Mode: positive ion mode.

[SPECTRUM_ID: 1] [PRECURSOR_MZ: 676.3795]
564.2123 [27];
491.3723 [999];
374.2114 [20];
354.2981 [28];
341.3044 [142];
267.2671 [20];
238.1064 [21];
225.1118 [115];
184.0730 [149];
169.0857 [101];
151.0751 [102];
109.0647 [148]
Tentatively the lipid PS 27:3;O (C33H58NO11P, [M+H]+). Estimated probability 0.84. It comes off at 21.2 min.

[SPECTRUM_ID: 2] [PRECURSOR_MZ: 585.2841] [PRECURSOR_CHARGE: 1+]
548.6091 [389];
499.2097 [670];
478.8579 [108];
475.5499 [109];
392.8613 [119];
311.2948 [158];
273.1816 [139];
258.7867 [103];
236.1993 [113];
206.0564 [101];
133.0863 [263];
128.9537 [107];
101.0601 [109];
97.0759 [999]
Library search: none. No formula scored well. Low-mass fragments fit 133.0863 C6H13O3+, 101.0601 C5H9O2+, 97.0759 C5H9N2+. Often a marker: 133.0863 (polyethylene glycol unit); isomers are possible. It comes off at 20.5 min.

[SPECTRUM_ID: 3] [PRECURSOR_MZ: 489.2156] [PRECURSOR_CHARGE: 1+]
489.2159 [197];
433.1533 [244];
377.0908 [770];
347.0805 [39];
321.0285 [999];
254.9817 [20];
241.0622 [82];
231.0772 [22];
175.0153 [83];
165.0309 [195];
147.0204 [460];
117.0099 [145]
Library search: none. Ranked ion formulas (unconfirmed): C23H39O7P2+ 0.26. Losses from the precursor: C4H8 to 433.1533. It comes off at 20.1 min.

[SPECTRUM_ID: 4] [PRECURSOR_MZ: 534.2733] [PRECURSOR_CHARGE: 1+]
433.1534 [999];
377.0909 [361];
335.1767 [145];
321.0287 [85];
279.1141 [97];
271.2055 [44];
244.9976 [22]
Tentative composition C34H36N3O3+. A better scan would help confirm this. Estimated probability 0.74. It comes off at 20.1 min.

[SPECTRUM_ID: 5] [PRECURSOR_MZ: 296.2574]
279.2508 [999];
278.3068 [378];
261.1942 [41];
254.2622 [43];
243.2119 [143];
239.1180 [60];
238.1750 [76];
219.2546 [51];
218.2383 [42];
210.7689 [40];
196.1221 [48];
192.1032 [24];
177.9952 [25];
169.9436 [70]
Tentative composition C18H34NO2+. Some main peaks are unassigned, so the spectrum may be mixed. It comes off at 21.8 min.

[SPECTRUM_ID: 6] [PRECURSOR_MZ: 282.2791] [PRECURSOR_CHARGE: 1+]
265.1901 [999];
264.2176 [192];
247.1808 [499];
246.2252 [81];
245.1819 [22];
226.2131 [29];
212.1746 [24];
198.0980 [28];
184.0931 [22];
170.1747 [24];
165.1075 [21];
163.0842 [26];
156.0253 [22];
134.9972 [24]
Ion formula C18H36NO+; adduct and structure open. A better scan would help confirm this. Some main peaks are unassigned, so the spectrum may be mixed. It comes off at 21.4 min.

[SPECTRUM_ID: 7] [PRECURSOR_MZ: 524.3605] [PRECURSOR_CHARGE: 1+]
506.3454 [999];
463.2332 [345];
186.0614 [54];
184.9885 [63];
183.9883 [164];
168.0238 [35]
Ion formula C26H53NO7P+; adduct and structure open. What was isolated is the M+2 isotope of that ion. It comes off at 19.2 min.

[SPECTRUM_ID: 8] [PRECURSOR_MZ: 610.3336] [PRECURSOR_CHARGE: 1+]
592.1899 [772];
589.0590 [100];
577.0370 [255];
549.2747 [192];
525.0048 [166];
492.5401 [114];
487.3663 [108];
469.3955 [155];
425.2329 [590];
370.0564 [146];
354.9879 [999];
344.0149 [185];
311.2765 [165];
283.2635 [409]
Likely siloxane background ion. A better scan would help confirm this. Estimated probability 0.93. It comes off at 19.3 min.

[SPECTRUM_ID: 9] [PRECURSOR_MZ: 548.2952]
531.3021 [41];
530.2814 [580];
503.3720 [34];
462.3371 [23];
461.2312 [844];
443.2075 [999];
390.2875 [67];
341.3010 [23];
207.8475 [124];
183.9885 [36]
Ion formula C24H48NNaO9P+; adduct and structure open. A better scan would help confirm this. It comes off at 19.8 min.

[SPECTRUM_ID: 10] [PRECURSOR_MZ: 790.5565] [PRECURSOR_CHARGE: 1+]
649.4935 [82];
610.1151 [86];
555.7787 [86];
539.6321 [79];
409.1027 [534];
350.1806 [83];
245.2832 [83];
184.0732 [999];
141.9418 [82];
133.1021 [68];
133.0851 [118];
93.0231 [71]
Assigned ions: 649.4935 C39H70O5P+, 184.0732 C5H15NO4P+. Tentative composition C42H81NO10P+. Estimated probability 0.87. It comes off at 19.9 min.

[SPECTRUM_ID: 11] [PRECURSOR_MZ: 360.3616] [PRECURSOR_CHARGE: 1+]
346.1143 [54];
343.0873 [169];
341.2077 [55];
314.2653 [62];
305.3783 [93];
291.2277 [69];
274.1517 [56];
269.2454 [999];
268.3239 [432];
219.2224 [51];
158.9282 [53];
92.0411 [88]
Ion formula C25H46N+; adduct and structure open. A better scan would help confirm this. It comes off at 20.3 min.

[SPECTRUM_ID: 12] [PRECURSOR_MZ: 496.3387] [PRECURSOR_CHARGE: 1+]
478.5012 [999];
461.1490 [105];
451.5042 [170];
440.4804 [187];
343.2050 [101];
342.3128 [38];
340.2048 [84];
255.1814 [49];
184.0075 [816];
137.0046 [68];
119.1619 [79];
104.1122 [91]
Tentative composition C24H51NO7P+. It comes off at 19.1 min.

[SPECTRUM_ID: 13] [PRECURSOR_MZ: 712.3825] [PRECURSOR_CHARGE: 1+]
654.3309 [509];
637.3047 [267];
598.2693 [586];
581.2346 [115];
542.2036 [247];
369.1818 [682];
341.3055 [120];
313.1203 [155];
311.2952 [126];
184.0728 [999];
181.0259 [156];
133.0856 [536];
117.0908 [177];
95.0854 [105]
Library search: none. No formula scored well. Low-mass fragments fit 117.0908 C6H13O2+, 95.0854 C7H11+. It comes off at 22.0 min.

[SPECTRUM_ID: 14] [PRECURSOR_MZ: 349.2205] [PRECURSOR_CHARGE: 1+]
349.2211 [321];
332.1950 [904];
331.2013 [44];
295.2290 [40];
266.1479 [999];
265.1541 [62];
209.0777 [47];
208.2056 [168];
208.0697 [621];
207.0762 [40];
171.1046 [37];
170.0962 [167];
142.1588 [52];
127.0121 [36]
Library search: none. Ranked ion formulas (unconfirmed): C16H30N4NaO3+ 0.10. Losses from the precursor: NH3 to 332.1950. Low-mass fragments fit 142.1588 C9H20N+. It comes off at 19.6 min.

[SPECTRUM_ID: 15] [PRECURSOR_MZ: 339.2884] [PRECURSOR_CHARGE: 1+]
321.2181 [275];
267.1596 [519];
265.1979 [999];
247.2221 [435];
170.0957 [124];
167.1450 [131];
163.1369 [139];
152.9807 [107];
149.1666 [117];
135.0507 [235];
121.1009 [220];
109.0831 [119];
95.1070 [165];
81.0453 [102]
Ion formula C21H39O3+; adduct and structure open. A better scan would help confirm this. Some main peaks are unassigned, so the spectrum may be mixed. It comes off at 19.1 min.

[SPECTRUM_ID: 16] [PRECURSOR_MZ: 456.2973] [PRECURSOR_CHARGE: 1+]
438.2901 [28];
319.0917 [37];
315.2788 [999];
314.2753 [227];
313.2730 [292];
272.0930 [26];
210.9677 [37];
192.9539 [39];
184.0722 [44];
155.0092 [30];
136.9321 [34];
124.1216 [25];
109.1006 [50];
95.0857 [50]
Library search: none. Ranked ion formulas (unconfirmed): C23H43N3O4P+ 0.08. Losses from the precursor: C2H8NO4P to 315.2788. It comes off at 19.0 min.

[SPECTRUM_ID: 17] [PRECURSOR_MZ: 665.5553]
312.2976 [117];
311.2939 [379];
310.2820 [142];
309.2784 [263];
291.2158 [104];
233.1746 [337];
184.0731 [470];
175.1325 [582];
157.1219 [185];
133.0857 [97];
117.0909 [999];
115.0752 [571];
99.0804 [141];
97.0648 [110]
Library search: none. Ranked ion formulas (unconfirmed): C37H77O9+ 0.25. Low-mass fragments fit 117.0909 C6H13O2+, 115.0752 C6H11O2+, 99.0804 C6H11O+. It comes off at 20.7 min.

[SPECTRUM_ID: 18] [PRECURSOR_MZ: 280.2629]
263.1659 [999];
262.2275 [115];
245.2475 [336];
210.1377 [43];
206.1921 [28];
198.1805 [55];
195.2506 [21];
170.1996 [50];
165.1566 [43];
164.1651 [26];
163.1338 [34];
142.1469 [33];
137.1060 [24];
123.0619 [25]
Ion formula C18H34NO+; adduct and structure open. A better scan would help confirm this. Some main peaks are unassigned, so the spectrum may be mixed. It comes off at 19.6 min.

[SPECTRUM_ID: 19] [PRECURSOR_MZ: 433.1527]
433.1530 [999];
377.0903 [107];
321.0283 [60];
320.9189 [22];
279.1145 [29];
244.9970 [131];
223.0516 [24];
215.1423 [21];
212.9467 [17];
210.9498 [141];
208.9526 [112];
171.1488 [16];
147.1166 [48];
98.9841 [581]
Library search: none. No formula scored well. Losses from the precursor: C4H8 to 377.0903. Low-mass fragments fit 147.1166 C11H15+. It comes off at 22.1 min.

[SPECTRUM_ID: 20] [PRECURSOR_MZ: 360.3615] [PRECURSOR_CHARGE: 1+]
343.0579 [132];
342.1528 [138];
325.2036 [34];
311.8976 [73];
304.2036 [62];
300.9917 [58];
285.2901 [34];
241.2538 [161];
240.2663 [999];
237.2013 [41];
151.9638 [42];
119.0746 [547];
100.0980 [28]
Ion formula C25H46N+; adduct and structure open. A better scan would help confirm this. It comes off at 18.9 min.

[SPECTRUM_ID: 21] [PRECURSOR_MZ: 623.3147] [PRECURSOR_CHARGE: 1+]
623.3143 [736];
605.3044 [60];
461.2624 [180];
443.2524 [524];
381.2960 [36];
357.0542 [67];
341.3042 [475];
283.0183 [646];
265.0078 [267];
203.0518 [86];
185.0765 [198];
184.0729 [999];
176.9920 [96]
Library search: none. No formula scored well. Losses from the precursor: C6H10O5 to 461.2624, C6H12O6 to 443.2524. It comes off at 19.6 min.

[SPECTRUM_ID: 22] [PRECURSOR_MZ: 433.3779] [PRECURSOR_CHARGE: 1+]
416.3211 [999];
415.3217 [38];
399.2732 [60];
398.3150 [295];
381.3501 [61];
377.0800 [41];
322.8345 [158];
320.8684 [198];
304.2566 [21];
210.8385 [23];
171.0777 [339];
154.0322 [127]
Tentative composition C27H49N2O2+. A better scan would help confirm this. Some main peaks are unassigned, so the spectrum may be mixed. It comes off at 19.7 min.

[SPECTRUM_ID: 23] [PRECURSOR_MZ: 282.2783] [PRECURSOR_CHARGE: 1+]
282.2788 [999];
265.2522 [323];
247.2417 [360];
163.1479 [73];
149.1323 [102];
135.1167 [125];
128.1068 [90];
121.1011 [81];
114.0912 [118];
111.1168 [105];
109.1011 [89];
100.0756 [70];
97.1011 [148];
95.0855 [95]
Peaks explained: 265.2522 C18H33O+, 247.2417 C18H31+. Tentatively the lipid FA 18:1 amide (C18H35NO, [M+H]+). Estimated probability 0.50. It comes off at 19.3 min.

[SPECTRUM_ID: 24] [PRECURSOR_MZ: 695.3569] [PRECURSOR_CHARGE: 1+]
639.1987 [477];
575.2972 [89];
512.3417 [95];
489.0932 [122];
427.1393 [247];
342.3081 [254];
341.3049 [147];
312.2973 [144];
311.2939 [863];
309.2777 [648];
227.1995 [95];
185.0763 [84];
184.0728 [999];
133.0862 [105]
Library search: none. No formula scored well. Low-mass fragments fit 133.0862 C6H13O3+. It comes off at 19.9 min.

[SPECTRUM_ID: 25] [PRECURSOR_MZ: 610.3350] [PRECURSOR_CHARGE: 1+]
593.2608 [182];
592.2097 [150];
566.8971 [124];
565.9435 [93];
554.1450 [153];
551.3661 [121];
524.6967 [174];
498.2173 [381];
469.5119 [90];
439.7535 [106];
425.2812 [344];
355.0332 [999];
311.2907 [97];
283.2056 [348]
Likely siloxane background ion. A better scan would help confirm this. Estimated probability 0.93. It comes off at 20.6 min.

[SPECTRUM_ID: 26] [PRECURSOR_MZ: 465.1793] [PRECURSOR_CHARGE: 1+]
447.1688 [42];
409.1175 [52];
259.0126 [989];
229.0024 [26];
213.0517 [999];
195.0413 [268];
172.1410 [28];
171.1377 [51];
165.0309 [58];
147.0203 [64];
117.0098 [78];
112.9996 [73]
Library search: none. Ranked ion formulas (unconfirmed): C20H35O8P2+ 0.39. Low-mass fragments fit 171.1377 C10H19O2+. It comes off at 20.1 min.

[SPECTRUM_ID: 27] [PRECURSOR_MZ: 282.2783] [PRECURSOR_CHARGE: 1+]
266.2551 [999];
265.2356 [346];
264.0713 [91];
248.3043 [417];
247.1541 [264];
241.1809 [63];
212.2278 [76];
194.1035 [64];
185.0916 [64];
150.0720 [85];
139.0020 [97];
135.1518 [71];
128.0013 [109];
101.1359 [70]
Tentative composition C18H36NO+. Some main peaks are unassigned, so the spectrum may be mixed. It comes off at 20.3 min.

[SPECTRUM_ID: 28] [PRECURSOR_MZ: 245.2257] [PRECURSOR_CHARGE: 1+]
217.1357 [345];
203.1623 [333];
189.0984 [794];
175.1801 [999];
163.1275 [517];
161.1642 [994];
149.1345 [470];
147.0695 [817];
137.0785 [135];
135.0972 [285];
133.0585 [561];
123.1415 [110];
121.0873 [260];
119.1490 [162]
Ion formula C18H29+; adduct and structure open. A better scan would help confirm this. Some main peaks are unassigned, so the spectrum may be mixed. It comes off at 20.7 min.

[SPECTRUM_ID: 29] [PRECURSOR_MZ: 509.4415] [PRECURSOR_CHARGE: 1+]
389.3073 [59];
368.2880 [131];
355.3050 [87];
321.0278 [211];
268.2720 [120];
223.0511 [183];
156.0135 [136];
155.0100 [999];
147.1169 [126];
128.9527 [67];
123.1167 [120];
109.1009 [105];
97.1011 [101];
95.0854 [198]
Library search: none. No formula scored well. Low-mass fragments fit 147.1169 C11H15+, 123.1167 C9H15+, 95.0854 C7H11+. It comes off at 19.7 min.

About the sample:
Species: Mus musculus
Instrument: LTQ Orbitrap Velos
Study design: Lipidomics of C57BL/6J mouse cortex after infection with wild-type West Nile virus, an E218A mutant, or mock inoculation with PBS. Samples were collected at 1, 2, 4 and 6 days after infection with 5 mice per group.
Strain: C57BL/6J
Method: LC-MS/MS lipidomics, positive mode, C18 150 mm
Treatment: West Nile virus E218A mutant
Material: brain cortex
Time: 1 days
Extract: MPLEx chloroform/methanol, lipid phase
Dataset: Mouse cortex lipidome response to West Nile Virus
Keywords: omics, lipidomics, WNV
